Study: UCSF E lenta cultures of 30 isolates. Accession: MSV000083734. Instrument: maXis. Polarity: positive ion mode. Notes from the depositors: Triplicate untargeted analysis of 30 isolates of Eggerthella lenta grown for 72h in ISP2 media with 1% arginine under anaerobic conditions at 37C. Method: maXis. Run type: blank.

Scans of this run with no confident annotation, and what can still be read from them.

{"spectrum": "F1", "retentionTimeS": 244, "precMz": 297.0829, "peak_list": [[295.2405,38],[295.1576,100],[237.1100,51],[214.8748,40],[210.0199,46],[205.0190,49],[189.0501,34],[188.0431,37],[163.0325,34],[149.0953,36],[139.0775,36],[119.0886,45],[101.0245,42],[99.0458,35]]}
Fragments with one fitting formula: 101.0245 C4H5O3+.

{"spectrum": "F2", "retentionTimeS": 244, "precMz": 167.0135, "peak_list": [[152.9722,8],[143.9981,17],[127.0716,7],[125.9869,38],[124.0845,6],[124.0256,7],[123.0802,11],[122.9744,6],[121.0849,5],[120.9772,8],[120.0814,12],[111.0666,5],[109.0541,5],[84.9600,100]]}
Reads as calcium adduct ion (CaC5H7N2O2+).

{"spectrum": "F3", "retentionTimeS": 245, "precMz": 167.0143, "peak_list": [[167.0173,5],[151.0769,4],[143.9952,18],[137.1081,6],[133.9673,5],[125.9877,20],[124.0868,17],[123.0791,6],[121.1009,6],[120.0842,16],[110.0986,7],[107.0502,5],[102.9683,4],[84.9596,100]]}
Reads as calcium adduct ion (CaC5H7N2O2+). A better scan would help confirm this.

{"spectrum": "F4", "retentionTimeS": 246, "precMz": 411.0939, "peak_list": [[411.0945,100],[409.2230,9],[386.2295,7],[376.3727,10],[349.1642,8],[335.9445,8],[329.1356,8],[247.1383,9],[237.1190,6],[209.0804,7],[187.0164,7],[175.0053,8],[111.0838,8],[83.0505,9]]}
Best ion formula, uncertain: C20H15F3N2NaO3+. This ion alone may not settle the call.

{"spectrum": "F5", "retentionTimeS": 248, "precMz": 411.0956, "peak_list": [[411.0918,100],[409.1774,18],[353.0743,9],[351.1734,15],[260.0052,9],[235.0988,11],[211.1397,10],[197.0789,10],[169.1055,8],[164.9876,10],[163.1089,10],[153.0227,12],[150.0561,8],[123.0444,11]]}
Best ion formula, uncertain: C20H15F3N2NaO3+. This ion alone may not settle the call.

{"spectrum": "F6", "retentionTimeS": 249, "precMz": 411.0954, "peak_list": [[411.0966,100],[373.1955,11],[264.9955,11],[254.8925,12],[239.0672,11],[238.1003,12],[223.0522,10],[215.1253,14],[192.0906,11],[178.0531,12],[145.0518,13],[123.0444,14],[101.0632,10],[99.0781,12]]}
Best ion formula, uncertain: C20H15F3N2NaO3+. This ion alone may not settle the call.

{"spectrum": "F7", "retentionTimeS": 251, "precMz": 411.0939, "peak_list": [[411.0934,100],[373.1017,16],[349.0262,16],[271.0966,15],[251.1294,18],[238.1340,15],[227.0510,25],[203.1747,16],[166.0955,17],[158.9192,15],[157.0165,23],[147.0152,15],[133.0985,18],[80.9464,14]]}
Best ion formula, uncertain: C20H15F3N2NaO3+. This ion alone may not settle the call.

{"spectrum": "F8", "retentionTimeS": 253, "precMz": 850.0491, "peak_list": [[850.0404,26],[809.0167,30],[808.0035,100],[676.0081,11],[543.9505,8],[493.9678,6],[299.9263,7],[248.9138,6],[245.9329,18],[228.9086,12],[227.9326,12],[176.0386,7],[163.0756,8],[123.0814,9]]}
Neutral losses: C3H6 to 808.0035. Fragments with one fitting formula: 123.0814 C8H11O+.

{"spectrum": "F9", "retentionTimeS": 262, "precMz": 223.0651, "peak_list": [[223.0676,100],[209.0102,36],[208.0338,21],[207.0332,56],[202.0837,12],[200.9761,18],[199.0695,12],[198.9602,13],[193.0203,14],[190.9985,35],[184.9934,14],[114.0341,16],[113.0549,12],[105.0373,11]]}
Unassigned.

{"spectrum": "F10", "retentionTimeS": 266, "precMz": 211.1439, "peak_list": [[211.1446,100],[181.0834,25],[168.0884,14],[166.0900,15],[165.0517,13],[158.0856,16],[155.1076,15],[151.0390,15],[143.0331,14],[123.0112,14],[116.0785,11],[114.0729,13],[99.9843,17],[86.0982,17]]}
Best ion formula, uncertain: C11H19N2O2+. Some main peaks are unassigned, so the spectrum may be mixed.

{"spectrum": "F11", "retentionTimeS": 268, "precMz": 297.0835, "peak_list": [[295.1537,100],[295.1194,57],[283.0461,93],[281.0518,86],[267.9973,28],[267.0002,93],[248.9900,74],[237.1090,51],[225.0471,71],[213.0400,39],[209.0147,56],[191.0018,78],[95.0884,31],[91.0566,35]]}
Reads as siloxane background ion. A better scan would help confirm this.

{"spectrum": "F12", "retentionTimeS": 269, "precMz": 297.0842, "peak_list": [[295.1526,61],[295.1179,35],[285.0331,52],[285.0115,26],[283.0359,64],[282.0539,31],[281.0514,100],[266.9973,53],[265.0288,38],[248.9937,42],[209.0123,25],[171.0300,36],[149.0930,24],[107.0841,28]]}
Reads as siloxane background ion. A better scan would help confirm this.

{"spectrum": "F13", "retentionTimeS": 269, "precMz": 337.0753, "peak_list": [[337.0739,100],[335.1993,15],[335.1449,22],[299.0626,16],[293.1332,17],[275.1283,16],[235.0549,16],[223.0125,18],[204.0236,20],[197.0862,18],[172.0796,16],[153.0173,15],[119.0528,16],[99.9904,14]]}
Reads as siloxane background ion. A better scan would help confirm this.

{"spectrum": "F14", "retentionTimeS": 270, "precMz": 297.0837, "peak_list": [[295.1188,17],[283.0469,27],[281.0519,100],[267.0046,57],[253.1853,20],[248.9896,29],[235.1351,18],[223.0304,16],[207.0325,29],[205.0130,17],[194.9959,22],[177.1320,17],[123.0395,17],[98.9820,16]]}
Reads as siloxane background ion. A better scan would help confirm this.

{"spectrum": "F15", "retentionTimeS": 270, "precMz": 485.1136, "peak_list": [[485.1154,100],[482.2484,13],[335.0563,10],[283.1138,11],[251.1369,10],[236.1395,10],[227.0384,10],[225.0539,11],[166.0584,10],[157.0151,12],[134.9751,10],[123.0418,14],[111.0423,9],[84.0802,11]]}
Best ion formula, uncertain: C23H21F3N2NaO3S+. This ion alone may not settle the call.

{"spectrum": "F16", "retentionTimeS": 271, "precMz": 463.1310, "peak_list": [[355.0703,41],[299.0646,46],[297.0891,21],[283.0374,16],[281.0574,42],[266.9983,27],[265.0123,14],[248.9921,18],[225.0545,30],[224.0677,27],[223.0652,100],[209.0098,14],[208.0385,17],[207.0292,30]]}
Best ion formula, uncertain: C23H22F3N2O3S+. A better scan would help confirm this.

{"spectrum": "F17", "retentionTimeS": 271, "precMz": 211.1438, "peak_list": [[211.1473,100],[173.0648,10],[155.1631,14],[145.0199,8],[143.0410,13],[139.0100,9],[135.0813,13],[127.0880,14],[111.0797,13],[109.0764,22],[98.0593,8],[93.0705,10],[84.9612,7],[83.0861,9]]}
Fragments with one fitting formula: 135.0813 C9H11O+, 109.0764 C6H9N2+, 93.0705 C7H9+.

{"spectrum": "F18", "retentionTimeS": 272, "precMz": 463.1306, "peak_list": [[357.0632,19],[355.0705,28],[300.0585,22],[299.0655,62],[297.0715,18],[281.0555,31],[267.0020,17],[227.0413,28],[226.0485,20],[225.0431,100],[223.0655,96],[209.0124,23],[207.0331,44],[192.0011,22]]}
Best ion formula, uncertain: C23H22F3N2O3S+.

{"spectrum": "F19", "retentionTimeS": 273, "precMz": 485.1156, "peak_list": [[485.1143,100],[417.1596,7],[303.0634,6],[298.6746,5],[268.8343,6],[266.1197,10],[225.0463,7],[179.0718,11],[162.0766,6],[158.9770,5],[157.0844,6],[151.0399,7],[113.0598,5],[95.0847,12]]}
Best ion formula, uncertain: C23H21F3N2NaO3S+. This ion alone may not settle the call.

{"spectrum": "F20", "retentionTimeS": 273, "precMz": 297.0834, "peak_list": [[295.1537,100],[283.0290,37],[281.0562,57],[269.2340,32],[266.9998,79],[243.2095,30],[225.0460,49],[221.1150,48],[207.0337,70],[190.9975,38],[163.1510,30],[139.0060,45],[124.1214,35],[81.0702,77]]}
Reads as siloxane background ion. A better scan would help confirm this.

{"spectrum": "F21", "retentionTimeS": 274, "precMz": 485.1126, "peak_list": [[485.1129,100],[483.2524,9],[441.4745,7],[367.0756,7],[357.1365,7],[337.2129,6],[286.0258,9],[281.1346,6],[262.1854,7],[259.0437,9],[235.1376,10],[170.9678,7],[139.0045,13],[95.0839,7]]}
Best ion formula, uncertain: C23H21F3N2NaO3S+. This ion alone may not settle the call.

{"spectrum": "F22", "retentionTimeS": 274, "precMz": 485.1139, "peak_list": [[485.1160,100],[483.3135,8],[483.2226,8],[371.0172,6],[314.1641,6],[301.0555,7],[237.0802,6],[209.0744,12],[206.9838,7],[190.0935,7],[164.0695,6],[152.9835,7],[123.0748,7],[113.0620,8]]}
Best ion formula, uncertain: C23H21F3N2NaO3S+. This ion alone may not settle the call.

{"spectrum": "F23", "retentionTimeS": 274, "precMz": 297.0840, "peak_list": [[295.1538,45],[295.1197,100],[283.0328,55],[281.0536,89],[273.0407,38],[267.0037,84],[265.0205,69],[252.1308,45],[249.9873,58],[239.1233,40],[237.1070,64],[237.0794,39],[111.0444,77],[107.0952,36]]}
Reads as siloxane background ion. A better scan would help confirm this.

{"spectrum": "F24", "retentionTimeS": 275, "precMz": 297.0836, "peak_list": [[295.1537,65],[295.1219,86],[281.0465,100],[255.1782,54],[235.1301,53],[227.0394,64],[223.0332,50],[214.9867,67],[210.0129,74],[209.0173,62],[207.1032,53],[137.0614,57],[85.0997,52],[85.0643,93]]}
Reads as siloxane background ion. A better scan would help confirm this.

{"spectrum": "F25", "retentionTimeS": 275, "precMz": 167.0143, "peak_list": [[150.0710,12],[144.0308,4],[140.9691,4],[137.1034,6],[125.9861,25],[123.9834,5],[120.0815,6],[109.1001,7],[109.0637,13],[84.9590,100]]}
Reads as inorganic or metal-containing ion.

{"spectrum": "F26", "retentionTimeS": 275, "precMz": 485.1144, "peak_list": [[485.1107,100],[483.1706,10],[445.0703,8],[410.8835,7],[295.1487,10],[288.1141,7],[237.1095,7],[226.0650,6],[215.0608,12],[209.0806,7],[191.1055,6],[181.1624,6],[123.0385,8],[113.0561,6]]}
Best ion formula, uncertain: C23H21F3N2NaO3S+. This ion alone may not settle the call.

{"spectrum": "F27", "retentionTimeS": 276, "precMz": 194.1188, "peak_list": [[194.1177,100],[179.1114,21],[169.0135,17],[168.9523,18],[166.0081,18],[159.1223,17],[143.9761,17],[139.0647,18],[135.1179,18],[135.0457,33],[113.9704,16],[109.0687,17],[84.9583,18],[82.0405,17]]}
Neutral losses: C3H9N to 135.0457. Composition C11H16NO2+; not identified further. A better scan would help confirm this. Some main peaks are unassigned, so the spectrum may be mixed.

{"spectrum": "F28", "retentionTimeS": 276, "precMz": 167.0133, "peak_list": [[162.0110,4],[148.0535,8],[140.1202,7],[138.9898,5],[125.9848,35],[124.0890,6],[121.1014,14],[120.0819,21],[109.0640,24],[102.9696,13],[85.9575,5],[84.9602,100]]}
Not annotated.

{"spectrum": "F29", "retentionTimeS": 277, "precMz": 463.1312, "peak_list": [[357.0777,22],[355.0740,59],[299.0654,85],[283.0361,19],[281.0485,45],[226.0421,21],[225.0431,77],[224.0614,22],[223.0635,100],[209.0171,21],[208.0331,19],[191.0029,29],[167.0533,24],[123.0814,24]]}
Fragments with one fitting formula: 123.0814 C8H11O+. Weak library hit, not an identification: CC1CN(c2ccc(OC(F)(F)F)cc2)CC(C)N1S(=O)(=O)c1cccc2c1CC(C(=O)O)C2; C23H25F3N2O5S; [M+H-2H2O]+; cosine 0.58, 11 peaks.
